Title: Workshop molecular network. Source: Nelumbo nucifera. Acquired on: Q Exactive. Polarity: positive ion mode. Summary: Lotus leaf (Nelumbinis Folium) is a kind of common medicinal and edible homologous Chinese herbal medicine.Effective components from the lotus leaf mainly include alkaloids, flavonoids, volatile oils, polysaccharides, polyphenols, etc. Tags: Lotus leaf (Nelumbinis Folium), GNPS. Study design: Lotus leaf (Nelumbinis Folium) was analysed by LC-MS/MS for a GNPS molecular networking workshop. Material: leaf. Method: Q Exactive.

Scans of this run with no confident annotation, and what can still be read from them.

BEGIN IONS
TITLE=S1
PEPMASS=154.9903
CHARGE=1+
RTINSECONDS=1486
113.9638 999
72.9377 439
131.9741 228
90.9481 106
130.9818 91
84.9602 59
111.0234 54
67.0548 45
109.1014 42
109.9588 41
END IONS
Likely inorganic or metal-containing ion.

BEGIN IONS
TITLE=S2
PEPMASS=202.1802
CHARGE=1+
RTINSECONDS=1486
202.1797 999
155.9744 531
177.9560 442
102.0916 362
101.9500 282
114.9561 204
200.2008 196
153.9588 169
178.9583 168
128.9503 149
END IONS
Tentative composition C11H24NO2+. Some main peaks are unassigned, so the spectrum may be mixed.

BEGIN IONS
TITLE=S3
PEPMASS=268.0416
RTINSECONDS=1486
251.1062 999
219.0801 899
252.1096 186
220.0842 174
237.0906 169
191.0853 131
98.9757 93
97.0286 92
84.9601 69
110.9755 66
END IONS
Likely calcium adduct ion: CaC11H15NO2Cl+.

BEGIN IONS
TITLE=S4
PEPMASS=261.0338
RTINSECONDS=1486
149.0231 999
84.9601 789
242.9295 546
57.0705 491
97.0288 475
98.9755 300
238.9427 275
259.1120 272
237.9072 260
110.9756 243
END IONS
Low-mass fragments fit 149.0231 C8H5O3+. Commonly read as 149.0231 (phthalate), though other structures fit.

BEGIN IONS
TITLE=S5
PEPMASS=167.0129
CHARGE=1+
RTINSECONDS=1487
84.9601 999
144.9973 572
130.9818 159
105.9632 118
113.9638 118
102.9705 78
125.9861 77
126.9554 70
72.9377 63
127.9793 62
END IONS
Likely inorganic or metal-containing ion.

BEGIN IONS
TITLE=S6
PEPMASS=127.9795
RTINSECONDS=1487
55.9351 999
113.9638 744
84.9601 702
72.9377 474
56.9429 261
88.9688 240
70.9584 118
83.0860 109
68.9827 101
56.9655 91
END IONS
Likely inorganic or metal-containing ion.

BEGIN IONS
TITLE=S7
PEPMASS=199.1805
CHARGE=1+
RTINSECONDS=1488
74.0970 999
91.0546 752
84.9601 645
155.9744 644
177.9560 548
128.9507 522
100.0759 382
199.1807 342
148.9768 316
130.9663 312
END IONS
Tentative composition C11H23N2O+. The call may need more than this one scan. Some main peaks are unassigned, so the spectrum may be mixed.

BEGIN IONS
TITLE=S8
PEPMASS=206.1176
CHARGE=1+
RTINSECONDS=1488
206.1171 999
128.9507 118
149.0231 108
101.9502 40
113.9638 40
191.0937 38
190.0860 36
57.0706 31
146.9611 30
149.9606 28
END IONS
Tentative composition C12H16NO2+.

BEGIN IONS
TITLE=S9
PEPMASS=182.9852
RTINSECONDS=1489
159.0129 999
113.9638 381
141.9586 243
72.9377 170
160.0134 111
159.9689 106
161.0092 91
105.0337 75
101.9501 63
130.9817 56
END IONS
Likely inorganic or metal-containing ion.

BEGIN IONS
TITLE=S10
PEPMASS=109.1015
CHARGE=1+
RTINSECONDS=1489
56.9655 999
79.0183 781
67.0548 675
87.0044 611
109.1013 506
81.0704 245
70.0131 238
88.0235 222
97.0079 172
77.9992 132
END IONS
Composition C8H13+; not identified further. May be an in-source fragment. Some main peaks are unassigned, so the spectrum may be mixed.

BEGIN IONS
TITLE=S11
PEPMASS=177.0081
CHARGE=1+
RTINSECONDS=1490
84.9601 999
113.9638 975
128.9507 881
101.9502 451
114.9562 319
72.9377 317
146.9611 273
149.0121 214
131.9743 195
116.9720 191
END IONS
Likely inorganic or metal-containing ion.

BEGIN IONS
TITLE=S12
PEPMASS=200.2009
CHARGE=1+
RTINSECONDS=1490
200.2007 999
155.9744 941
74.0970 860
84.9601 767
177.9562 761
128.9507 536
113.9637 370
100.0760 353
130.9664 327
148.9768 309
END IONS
Likely formula C12H25NO ([M+H]+, ion C12H26NO+). Some main peaks are unassigned, so the spectrum may be mixed.

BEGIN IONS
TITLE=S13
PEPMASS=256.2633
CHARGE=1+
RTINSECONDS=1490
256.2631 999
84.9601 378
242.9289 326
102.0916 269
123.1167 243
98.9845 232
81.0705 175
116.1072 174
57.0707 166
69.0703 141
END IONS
Composition C16H34NO+; not identified further.

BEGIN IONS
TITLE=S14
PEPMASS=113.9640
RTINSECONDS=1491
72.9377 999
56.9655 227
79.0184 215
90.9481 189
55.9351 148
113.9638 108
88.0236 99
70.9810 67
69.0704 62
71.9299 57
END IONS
Likely iron adduct ion: FeC2H4NO+.

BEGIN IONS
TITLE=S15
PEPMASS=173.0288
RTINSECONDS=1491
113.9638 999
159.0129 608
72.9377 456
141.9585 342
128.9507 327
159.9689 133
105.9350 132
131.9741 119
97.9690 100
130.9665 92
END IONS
Likely inorganic or metal-containing ion.

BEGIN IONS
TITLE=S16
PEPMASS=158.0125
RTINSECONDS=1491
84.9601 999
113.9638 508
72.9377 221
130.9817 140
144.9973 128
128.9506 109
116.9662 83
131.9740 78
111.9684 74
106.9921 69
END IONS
Likely inorganic or metal-containing ion.

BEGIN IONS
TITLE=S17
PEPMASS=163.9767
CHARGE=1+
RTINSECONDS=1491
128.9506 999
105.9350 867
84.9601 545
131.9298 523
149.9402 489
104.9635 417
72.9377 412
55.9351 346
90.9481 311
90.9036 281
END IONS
Likely inorganic or metal-containing ion.

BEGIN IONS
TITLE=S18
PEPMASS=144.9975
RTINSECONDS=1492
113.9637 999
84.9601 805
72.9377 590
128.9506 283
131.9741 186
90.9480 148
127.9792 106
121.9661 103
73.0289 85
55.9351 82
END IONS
Likely inorganic or metal-containing ion.

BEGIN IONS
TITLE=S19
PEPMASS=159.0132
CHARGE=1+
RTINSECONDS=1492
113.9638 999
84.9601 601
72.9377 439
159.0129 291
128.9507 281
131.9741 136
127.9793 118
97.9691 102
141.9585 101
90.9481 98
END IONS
Likely inorganic or metal-containing ion.

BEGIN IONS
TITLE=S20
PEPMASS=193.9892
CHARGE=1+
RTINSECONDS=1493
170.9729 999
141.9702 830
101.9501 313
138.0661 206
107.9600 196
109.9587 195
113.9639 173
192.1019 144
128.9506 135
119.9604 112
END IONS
Likely inorganic or metal-containing ion.

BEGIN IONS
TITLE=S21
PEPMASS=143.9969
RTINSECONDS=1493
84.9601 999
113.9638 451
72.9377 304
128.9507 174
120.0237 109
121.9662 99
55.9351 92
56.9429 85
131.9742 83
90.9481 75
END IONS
Likely inorganic or metal-containing ion.

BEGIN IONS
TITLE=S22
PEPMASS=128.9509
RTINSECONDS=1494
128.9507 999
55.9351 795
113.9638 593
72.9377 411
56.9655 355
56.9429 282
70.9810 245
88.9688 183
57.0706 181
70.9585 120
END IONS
Likely inorganic or metal-containing ion.

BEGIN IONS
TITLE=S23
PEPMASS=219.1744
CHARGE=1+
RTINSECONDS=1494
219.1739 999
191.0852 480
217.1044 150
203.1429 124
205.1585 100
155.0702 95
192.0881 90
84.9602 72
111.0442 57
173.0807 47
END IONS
Tentative composition C15H23O+.

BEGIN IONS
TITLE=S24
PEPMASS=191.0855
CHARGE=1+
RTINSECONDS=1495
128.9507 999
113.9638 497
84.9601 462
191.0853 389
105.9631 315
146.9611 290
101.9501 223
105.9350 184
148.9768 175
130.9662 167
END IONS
Tentative composition C15H11+. May be an in-source fragment. Some main peaks are unassigned, so the spectrum may be mixed.

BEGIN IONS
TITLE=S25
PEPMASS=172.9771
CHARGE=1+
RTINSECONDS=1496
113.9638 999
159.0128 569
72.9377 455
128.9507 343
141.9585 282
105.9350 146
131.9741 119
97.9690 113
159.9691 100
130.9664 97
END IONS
Likely inorganic or metal-containing ion.

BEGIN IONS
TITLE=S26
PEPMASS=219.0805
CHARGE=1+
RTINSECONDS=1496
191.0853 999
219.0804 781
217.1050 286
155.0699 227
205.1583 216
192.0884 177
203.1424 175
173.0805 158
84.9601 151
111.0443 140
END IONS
Likely formula C16H10O ([M+H]+, ion C16H11O+).

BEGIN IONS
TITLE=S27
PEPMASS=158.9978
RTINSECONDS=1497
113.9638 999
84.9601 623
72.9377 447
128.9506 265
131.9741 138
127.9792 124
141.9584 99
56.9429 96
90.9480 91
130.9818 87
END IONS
Likely inorganic or metal-containing ion.

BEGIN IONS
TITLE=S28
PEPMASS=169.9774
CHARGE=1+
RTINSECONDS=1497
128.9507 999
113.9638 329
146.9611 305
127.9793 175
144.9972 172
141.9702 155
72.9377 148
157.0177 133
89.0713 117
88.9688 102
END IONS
Likely inorganic or metal-containing ion.

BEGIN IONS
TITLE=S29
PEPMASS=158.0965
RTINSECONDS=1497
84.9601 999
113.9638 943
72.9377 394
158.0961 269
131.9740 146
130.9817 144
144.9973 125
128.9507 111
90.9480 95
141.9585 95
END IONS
Likely inorganic or metal-containing ion.

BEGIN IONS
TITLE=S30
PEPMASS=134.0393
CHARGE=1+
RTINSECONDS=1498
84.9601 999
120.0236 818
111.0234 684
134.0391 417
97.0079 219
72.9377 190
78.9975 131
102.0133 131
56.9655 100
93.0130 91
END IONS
Neutral losses: CH4O to 102.0133.

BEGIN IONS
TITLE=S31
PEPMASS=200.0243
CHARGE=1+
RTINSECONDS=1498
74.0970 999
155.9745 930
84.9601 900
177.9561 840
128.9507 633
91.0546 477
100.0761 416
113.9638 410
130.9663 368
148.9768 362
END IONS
Likely inorganic or metal-containing ion.

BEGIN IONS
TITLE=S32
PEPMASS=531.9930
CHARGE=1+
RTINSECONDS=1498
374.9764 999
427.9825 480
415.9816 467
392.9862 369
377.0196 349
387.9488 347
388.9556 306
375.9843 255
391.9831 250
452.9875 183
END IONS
Likely inorganic or metal-containing ion.

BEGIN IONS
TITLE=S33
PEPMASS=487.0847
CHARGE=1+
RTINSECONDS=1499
325.0311 999
185.0419 931 C6H10NaO5+
487.0841 826 C21H20NaO12+ (precursor)
324.0234 566 C15H9NaO7+•
326.0338 172
85.0287 59 C4H5O2+
186.0455 57
323.0160 53 C15H8NaO7+
441.0400 39
97.0287 34
END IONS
Composition C21H20NaO12+; not identified further. Likely class: Flavonoids.

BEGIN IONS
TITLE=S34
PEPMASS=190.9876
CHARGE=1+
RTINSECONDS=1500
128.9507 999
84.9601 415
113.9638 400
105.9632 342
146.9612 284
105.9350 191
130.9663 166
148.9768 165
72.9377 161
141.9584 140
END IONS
Likely inorganic or metal-containing ion.
